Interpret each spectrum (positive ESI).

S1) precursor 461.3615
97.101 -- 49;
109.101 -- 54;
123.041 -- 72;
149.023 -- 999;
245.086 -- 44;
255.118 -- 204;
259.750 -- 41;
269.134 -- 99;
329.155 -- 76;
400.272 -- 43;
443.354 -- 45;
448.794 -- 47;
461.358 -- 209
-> Ion C29H49O4+, likely [M+H]+ of C29H48O4; structure open. Likely class: Benzene and substituted derivatives. A better scan would help confirm this. Estimated probability 0.77. RT = 90.0 min.
Ranked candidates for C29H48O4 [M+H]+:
1-O-decyl 2-O-undecyl benzene-1,2-dicarboxylate, CCCCCCCCCCCOC(=O)c1ccccc1C(=O)OCCCCCCCCCC: 0.11
2-henicosoxycarbonylbenzoic acid, CCCCCCCCCCCCCCCCCCCCCOC(=O)c1ccccc1C(=O)O: 0.10
other: 0.79

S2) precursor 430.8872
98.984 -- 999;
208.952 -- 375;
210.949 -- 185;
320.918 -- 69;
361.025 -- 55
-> Likely inorganic or metal-containing ion. Estimated probability 0.80. RT = 89.7 min

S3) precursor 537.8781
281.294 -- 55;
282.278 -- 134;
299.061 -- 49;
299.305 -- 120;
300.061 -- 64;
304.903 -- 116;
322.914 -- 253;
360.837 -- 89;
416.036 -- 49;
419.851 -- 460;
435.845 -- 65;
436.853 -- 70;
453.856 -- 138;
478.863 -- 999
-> Likely inorganic or metal-containing ion. Estimated probability 0.80. RT = 89.7 min

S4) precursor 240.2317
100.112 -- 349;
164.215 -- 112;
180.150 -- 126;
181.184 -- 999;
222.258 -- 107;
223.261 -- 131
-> Tentative composition C15H30NO+. A better scan would help confirm this. Much of the strong signal is not assigned to this ion. RT = 90.1 min

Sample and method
Organism or sample type: Homo sapiens
Instrument: LTQ Orbitrap Velos
Study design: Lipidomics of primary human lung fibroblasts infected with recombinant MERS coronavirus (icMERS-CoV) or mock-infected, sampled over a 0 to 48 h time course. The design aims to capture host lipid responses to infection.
Run details: method: lipidomics LC-MS/MS, HSST3 column, positive mode; treatment: mock infection (control); time: 12 h; material: primary lung fibroblasts
Dataset: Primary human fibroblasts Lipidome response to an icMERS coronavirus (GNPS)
